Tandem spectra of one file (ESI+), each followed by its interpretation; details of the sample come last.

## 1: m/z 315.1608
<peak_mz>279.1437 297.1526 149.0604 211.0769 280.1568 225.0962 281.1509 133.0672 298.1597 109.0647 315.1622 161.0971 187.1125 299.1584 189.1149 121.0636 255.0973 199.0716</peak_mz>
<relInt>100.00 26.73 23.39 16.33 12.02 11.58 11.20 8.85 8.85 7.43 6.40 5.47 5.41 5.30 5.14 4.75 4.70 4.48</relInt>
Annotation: Ion formula C19H23O4+; adduct and structure open. This scan alone may not settle the call. RT 207 s.

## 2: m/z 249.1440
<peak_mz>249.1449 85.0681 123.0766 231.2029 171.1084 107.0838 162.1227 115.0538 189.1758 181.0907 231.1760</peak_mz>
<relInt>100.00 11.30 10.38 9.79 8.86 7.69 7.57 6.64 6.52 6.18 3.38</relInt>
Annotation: Tentative composition C13H22NaO3+. This scan alone may not settle the call. RT 210 s.

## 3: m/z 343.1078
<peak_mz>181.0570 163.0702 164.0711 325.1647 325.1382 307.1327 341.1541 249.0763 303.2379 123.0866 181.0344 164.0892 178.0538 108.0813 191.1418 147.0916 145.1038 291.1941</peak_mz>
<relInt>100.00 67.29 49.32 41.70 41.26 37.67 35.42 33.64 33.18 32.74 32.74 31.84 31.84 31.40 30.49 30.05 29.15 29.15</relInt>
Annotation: Neutral losses: HCl to 307.1327, C6H10O5 to 181.0570. By mass alone: 108.0813 C7H10N+. RT 213 s.

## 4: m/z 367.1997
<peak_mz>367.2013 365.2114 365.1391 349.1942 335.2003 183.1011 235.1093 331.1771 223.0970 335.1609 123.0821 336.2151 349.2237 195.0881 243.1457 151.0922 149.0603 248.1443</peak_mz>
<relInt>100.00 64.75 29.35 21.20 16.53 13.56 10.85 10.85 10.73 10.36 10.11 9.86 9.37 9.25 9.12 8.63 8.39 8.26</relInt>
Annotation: Tentative composition C22H27N2O3+. This scan alone may not settle the call. RT 218 s.

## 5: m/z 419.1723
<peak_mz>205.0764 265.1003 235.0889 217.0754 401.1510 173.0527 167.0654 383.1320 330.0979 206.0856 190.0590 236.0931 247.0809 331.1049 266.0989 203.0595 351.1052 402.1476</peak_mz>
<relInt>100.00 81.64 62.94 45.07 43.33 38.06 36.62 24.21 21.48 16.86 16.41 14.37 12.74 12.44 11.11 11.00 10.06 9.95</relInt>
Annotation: Ion formula C22H27O8+; adduct and structure open. This scan alone may not settle the call. Much of the strong signal is not assigned to this ion. RT 219 s.

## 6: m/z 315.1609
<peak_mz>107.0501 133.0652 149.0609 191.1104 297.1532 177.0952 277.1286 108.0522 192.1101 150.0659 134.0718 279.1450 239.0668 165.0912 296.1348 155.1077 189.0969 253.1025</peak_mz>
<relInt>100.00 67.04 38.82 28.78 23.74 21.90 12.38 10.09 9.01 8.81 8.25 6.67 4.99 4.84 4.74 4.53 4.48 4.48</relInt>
<assignment>"C7H7O+" "C9H9O+ loss of C10H14O3" "" "" "" "" "" "" "" "" "" "" "" "C10H13O2+ loss of C9H10O2" "" "C9H15O2+ loss of C10H8O2" "" ""</assignment>
Annotation: Likely formula C19H22O4 ([M+H]+, ion C19H23O4+). This scan alone may not settle the call. (p = 0.80). RT 220 s.

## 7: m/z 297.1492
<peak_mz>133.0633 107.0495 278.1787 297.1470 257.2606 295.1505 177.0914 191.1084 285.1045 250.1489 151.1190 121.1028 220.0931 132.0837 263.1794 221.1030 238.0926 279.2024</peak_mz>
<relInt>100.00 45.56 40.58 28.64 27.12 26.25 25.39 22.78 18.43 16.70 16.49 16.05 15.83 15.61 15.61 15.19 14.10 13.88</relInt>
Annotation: Tentative composition C19H21O3+. Much of the strong signal is not assigned to this ion. RT 221 s.

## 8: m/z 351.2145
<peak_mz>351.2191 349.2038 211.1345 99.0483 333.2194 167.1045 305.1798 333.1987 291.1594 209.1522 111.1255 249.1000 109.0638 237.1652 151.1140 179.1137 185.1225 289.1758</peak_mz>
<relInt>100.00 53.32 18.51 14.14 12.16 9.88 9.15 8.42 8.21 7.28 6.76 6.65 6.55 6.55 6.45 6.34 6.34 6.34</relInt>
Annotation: Tentative composition C20H31O5+. This scan alone may not settle the call. RT 222 s.

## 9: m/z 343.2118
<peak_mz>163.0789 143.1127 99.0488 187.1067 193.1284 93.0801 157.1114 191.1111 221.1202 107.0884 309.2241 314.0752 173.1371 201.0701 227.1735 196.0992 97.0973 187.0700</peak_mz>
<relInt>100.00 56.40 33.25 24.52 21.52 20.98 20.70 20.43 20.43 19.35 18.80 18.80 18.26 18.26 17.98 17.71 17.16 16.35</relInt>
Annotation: Neutral losses: H2S to 309.2241. RT 222 s.

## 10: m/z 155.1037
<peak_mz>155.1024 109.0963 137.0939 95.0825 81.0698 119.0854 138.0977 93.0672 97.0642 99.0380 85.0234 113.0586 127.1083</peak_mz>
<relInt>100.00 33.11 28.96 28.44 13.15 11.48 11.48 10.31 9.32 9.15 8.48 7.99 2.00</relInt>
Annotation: Neutral losses: H2O to 137.0939, C2H4O2 to 95.0825. By mass alone: 81.0698 C6H9+. RT 226 s.

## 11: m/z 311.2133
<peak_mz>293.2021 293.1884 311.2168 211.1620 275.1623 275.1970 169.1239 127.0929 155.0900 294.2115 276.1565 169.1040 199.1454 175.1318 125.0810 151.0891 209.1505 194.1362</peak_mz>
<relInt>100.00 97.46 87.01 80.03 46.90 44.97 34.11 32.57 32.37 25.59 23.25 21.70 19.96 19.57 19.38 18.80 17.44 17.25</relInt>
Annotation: Neutral losses: H2O to 293.2021. RT 229 s.

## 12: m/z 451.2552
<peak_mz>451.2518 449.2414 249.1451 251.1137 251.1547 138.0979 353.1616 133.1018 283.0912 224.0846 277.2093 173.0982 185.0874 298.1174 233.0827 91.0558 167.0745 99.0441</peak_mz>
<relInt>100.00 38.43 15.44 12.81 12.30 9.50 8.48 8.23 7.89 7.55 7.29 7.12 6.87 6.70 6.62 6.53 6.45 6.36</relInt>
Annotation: By mass alone: 133.1018 C10H13+. RT 233 s.

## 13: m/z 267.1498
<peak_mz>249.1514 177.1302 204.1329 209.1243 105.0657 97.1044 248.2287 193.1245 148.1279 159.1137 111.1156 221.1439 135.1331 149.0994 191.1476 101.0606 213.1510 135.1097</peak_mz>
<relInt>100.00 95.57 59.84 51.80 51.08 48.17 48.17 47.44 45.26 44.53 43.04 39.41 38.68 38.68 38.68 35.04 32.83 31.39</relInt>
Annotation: Neutral losses: CH2O2 to 221.1439. By mass alone: 111.1156 C8H15+, 101.0606 C5H9O2+. RT 235 s.

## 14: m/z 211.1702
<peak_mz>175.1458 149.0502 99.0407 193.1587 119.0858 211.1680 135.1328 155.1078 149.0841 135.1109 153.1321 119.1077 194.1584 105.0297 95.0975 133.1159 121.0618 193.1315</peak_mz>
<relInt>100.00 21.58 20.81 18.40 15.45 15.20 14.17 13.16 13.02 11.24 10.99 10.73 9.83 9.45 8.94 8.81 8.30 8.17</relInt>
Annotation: Ion formula C13H23O2+; adduct and structure open. This scan alone may not settle the call. RT 236 s.

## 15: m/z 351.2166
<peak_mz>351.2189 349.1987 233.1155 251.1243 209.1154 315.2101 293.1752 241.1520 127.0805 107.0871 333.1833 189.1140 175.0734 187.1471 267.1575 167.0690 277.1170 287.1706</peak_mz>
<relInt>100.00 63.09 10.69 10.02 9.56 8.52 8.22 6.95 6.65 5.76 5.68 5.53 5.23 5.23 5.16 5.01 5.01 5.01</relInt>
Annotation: Tentative composition C20H31O5+. RT 236 s.

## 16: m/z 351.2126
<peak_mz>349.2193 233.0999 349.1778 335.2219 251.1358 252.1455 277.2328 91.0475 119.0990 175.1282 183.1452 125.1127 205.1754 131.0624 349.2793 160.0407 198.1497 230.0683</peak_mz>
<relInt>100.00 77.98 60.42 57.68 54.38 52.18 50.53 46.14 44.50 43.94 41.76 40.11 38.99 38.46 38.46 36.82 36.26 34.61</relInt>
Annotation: Tentative composition C20H31O5+. This scan alone may not settle the call. RT 238 s.

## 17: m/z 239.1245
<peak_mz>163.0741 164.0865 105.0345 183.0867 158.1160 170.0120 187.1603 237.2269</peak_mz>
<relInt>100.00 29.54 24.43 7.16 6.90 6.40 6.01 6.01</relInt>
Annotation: Tentative composition C11H20NaO4+. This scan alone may not settle the call. RT 238 s.

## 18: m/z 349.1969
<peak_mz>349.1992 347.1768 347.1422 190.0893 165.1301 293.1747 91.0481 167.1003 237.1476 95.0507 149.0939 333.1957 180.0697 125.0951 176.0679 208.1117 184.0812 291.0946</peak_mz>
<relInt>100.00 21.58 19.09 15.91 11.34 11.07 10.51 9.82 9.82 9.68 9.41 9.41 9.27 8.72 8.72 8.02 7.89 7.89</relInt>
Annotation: Tentative composition C18H30NaO5+. This scan alone may not settle the call. RT 242 s.

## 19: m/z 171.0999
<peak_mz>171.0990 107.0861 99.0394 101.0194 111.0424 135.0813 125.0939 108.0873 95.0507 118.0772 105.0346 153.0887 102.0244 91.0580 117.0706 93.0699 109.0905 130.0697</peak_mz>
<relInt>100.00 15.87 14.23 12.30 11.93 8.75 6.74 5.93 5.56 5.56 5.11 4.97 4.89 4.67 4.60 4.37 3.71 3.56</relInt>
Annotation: Neutral losses: H2O to 153.0887, CH2O2 to 125.0939. By mass alone: 93.0699 C7H9+. RT 244 s.

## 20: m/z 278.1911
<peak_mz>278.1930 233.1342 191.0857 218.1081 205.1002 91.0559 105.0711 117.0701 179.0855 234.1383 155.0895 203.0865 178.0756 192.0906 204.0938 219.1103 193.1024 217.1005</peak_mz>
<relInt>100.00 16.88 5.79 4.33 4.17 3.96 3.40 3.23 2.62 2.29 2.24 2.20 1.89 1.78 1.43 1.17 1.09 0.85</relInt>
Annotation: Neutral losses: C2H7N to 233.1342. By mass alone: 117.0701 C9H9+. RT 244 s.

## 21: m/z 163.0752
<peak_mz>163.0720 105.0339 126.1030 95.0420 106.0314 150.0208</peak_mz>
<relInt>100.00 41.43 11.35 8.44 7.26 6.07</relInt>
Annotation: Tentative formulas, best first: C10H11O2+ (score 0.50, explains 36%). RT 244 s.

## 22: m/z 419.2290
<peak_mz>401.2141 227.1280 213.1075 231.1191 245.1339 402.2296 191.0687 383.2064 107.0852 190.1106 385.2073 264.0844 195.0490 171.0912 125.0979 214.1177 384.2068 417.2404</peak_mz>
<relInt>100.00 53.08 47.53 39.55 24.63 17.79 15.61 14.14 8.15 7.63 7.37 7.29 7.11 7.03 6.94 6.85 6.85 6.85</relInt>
<assignment>"C20H33O8+ loss of H2O" "C12H19O4+ loss of C8H16O5" "" "" "" "" "C11H11O3+" "C20H31O7+ loss of 2 H2O" "C8H11+" "" "" "" "C6H11O7+" "" "" "" "" ""</assignment>
Annotation: Tentative composition C20H35O9+. RT 247 s.

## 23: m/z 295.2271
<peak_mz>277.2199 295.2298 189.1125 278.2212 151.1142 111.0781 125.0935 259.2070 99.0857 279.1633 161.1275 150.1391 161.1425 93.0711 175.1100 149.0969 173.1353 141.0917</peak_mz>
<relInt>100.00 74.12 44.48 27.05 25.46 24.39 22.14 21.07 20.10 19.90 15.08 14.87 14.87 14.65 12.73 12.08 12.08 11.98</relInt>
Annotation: Neutral losses: 2 H2O to 259.2070. By mass alone: 149.0969 C10H13O+, 141.0917 C8H13O2+. RT 249 s.

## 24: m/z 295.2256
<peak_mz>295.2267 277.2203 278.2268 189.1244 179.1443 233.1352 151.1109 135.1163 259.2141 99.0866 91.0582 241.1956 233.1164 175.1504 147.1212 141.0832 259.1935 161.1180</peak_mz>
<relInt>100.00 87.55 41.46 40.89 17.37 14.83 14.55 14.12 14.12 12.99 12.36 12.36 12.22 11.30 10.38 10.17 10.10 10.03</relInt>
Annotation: Tentative composition C18H31O3+. RT 251 s.

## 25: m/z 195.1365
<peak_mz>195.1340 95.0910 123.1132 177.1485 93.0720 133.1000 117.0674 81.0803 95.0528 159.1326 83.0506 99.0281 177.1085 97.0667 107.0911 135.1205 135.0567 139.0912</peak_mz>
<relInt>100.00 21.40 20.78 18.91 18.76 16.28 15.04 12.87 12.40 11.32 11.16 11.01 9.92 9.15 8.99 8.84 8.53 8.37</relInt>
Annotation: Unassigned. RT 251 s.

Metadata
Source: Homo sapiens
Mass spectrometer: maXis
Preparation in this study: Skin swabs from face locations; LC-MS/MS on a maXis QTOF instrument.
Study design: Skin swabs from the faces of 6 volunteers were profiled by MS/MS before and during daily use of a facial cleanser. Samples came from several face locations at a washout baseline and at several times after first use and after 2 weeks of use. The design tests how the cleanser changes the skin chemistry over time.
This injection: treatment: Colgate facial cleanser; time: day 1, 8 hours after first use; material: facial skin swab
Title: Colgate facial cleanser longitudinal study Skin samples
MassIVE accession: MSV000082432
